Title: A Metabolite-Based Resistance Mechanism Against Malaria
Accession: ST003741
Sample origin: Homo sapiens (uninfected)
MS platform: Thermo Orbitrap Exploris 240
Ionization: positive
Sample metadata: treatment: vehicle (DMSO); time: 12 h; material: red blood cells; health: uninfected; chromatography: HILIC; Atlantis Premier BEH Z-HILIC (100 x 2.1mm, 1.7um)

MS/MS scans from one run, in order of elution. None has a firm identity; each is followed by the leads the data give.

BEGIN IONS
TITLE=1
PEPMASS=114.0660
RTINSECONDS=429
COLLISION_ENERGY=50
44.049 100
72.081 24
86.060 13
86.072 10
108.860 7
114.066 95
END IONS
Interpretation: [M+H]+ of C4H7N3O, probably Creatinine, CN1CC(=O)NC1=N. Class: Carboxylic acids and derivatives. Estimated probability 0.87.
Assigned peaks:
  m/z 44.049 C2H6N+ loss of C2H2N2O
  m/z 86.072 C3H8N3+ loss of CO
  m/z 114.066 C4H8N3O+ (precursor)
Chance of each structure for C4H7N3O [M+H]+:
  Creatinine, CN1CC(=O)NC1=N (0.87)
  other (0.13)

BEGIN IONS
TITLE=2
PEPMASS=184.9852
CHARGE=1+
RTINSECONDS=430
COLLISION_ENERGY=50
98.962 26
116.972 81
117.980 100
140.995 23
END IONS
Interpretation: Likely inorganic or metal-containing ion. Estimated probability 0.65.

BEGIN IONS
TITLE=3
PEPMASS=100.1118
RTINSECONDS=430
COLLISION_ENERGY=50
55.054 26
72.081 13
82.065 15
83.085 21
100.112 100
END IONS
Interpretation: C6H14N+; most likely C6H13N as [M+H]+. No structure assigned. Class: Organonitrogen compounds. Estimated probability 0.86.
Assigned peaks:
  m/z 55.054 C4H7+ loss of C2H7N
  m/z 72.081 C4H10N+ loss of C2H4
  m/z 83.085 C6H11+ loss of NH3
  m/z 100.112 C6H14N+ (precursor)
Chance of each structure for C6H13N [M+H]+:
  Cyclohexylamine, NC1CCCCC1 (0.12)
  2,2,3,3-tetramethylaziridine, CC1(C)NC1(C)C (0.04)
  other (0.84)

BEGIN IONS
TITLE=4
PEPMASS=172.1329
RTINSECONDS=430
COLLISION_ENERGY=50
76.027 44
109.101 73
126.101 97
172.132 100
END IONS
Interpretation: Tentative composition C9H18NO2+.

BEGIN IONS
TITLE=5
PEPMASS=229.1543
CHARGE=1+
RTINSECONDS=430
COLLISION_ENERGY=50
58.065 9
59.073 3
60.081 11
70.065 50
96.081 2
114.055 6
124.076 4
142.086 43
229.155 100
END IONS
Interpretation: [M]+ of C11H21N2O3, probably Tmap, CC(C(=O)N1CCCC1C(=O)[O-])[N+](C)(C)C. Class: Carboxylic acids and derivatives. Estimated probability 0.70.
Assigned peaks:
  m/z 58.065 C3H8N+ loss of C8H13NO3
  m/z 60.081 C3H10N+ protonated trimethylamine
  m/z 70.065 C4H8N+ pyrrolinium (proline/pyrrolidine immonium)
  m/z 96.081 C6H10N+ loss of C5H11NO3
  m/z 114.055 C5H8NO2+ loss of C6H13NO
  m/z 124.076 C7H10NO+ loss of C4H11NO2
  m/z 142.086 C7H12NO2+ loss of C4H9NO
  m/z 229.155 C11H21N2O3+ (precursor)
Chance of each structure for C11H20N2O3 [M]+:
  Tmap, CC(C(=O)N1CCCC1C(=O)[O-])[N+](C)(C)C (0.70)
  other (0.30)

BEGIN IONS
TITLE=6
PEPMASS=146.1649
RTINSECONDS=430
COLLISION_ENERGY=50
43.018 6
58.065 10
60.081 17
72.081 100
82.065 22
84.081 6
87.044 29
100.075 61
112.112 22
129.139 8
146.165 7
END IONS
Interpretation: C7H19N3, seen as [M+H]+; assigned to spermidine, NCCCCNCCCN. The spectrum may be mixed.

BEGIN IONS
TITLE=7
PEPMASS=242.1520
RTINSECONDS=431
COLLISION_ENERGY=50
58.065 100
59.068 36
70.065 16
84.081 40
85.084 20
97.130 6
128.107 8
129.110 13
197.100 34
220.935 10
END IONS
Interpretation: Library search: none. No confident formula. Fragments with one fitting formula: 128.107 C7H14NO+, 84.081 C5H10N+, 70.065 C4H8N+, 58.065 C3H8N+. Often a marker: 84.081 (lysine or pipecolate immonium), 70.065 (proline immonium); isomers are possible. The spectrum may be mixed.

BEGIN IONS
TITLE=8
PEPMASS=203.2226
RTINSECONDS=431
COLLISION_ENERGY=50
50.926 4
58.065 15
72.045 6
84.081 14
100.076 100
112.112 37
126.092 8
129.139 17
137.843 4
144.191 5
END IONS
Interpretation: Ion formula C10H27N4+; adduct and structure open. A better scan would help confirm this. The spectrum may be mixed.

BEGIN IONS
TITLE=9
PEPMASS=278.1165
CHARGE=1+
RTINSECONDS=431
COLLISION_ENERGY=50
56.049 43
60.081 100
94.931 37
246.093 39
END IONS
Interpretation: Ion formula C10H20N3O4S+; adduct and structure open. A better scan would help confirm this. Estimated probability 0.93.
Assigned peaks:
  m/z 56.049 C3H6N+
  m/z 60.081 C3H10N+

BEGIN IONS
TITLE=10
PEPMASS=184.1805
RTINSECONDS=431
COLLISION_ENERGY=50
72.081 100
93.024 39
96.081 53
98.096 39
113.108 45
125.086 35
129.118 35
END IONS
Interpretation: Ion formula C10H22N3+; adduct and structure open. A better scan would help confirm this. Estimated probability 0.98. The spectrum may be mixed.
Assigned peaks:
  m/z 72.081 C4H10N+ loss of C6H12N2
  m/z 96.081 C6H10N+ loss of C4H12N2
  m/z 98.096 C6H12N+ loss of C4H10N2

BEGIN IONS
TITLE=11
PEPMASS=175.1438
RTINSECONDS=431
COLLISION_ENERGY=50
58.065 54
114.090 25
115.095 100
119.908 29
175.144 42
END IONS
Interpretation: Tentative composition C8H19N2O2+. The spectrum may be mixed.

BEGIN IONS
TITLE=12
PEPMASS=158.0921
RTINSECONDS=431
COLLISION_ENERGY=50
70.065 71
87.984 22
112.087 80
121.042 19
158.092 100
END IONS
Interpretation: C6H12N3O2+; most likely C6H11N3O2 as [M+H]+. No structure assigned. Estimated probability 0.84.
Assigned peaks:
  m/z 70.065 C4H8N+ loss of C2H4N2O2
  m/z 112.087 C5H10N3+ loss of CH2O2
  m/z 158.092 C6H12N3O2+ (precursor)
Chance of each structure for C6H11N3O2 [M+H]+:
  4,6-dimethyl-1,2,5-triazepane-3,7-dione, CC1NC(C)C(O)=NN=C1O (0.09)
  2-(3-amino-2-methylideneimidazolidin-1-yl)acetic acid, C=C1N(N)CCN1CC(=O)O (0.05)
  other (0.86)

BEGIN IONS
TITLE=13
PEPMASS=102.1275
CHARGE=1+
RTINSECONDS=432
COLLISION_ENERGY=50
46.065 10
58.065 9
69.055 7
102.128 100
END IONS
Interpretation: C6H16N+; most likely C6H15N as [M+H]+. No structure assigned. Class: Organonitrogen compounds. Estimated probability 0.83.
Assigned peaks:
  m/z 46.065 C2H8N+ loss of C4H8
  m/z 58.065 C3H8N+ loss of C3H8
  m/z 102.128 C6H16N+ (precursor)
Chance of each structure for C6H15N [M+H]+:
  Triethylamine, CCN(CC)CC (0.30)
  1,3-Dimethylbutylamine, CC(C)CC(C)N (0.09)
  hexylamine, CCCCCCN (0.06)
  other (0.55)

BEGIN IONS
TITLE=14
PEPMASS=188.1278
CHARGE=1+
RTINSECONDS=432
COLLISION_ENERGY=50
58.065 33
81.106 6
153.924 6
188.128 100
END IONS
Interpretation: C9H18NO3+; most likely C9H17NO3 as [M+H]+. No structure assigned. Estimated probability 0.88.
Assigned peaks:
  m/z 58.065 C3H8N+ loss of C6H10O3
  m/z 188.128 C9H18NO3+ (precursor)

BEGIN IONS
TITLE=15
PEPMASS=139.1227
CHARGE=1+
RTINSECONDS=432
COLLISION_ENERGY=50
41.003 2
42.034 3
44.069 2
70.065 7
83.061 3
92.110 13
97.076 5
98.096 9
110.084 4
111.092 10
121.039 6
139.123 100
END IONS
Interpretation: Ion formula C8H15N2+; adduct and structure open. Estimated probability 1.00.
Assigned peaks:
  m/z 42.034 C2H4N+ loss of C6H11N
  m/z 70.065 C4H8N+ loss of C4H7N
  m/z 83.061 C4H7N2+ loss of C4H8
  m/z 97.076 C5H9N2+ loss of C3H6
  m/z 98.096 C6H12N+ loss of C2H3N
  m/z 111.092 C6H11N2+ loss of C2H4
  m/z 139.123 C8H15N2+ (precursor)

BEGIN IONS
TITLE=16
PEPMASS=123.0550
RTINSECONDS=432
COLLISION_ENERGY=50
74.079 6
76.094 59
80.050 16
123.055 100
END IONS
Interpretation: Tentative composition C6H7N2O+. The spectrum may be mixed.
